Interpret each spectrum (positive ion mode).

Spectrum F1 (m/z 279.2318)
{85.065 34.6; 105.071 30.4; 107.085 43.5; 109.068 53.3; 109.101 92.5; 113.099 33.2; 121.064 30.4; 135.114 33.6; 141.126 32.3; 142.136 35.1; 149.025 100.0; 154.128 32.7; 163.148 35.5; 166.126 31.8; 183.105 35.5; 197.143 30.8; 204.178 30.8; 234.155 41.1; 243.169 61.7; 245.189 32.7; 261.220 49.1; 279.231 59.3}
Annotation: Tentative composition C18H31O2+. Much of the strong signal is not assigned to this ion. It comes off at 6.0 min.

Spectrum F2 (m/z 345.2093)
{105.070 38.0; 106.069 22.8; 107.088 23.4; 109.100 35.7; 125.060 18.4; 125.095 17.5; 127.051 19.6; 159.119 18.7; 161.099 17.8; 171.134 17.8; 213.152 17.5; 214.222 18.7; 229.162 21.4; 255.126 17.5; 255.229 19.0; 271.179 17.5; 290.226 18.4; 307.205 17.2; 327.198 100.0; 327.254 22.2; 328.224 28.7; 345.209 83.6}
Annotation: Tentative composition C18H33O4S+. Possibly formed in the source. It comes off at 6.1 min.

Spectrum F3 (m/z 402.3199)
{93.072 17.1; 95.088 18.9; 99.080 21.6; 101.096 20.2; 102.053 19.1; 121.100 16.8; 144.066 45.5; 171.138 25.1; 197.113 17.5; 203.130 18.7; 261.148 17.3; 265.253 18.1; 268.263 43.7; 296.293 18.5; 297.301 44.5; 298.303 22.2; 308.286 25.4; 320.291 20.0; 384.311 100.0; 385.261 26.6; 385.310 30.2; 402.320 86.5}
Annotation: Tentative composition C22H44NO5+. A better scan would help confirm this. It comes off at 6.1 min.

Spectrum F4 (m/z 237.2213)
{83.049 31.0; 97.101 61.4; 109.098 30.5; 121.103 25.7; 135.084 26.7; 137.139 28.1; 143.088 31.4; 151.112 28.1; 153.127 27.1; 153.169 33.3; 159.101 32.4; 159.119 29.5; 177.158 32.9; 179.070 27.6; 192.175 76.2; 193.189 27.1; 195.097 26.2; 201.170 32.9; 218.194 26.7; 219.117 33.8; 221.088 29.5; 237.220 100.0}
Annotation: Tentative composition C16H29O+. Much of the strong signal is not assigned to this ion. It comes off at 6.1 min.

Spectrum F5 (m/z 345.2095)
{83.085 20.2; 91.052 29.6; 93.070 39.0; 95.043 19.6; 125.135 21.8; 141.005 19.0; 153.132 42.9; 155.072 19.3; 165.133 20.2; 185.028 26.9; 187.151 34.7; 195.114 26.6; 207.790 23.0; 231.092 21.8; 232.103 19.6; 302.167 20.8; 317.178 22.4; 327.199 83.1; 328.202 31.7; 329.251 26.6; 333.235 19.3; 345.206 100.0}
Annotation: Mass differences fit H2O to 327.199, C2H4 to 317.178. Small ions: 93.070 C7H9+, 83.085 C6H11+. It comes off at 6.1 min.

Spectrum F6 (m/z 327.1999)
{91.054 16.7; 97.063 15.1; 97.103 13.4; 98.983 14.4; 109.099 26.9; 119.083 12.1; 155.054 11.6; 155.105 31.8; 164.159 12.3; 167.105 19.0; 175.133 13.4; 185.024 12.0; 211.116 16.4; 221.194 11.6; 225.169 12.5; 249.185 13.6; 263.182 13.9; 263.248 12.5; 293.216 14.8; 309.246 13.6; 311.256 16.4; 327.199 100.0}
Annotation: Tentative composition C18H31O3S+. It comes off at 6.0 min.

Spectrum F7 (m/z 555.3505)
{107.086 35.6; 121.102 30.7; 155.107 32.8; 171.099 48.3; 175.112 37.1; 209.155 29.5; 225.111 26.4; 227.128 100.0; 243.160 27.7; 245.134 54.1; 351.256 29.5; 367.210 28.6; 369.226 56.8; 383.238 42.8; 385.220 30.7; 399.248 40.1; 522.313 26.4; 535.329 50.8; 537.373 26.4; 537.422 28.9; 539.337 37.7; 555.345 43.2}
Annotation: Small ions: 155.107 C9H15O2+, 121.102 C9H13+, 107.086 C8H11+. It comes off at 6.1 min.

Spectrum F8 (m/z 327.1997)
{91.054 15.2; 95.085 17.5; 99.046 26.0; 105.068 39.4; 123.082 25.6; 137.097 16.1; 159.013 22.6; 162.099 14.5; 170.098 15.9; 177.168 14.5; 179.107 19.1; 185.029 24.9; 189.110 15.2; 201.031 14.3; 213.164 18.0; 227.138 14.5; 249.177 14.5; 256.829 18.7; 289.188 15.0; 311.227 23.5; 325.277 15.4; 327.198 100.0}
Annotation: Tentative composition C18H31O3S+. A better scan would help confirm this. Much of the strong signal is not assigned to this ion. It comes off at 6.1 min.

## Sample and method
Listed for the study as a whole: Homo sapiens, environmental samples
Acquired on: maXis
Preparation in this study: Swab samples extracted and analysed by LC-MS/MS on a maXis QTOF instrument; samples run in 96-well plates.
Sample metadata: material: house wall surface
Dataset: Amazon skin and environmental samples
Tags: Amazon, skin, environment
MassIVE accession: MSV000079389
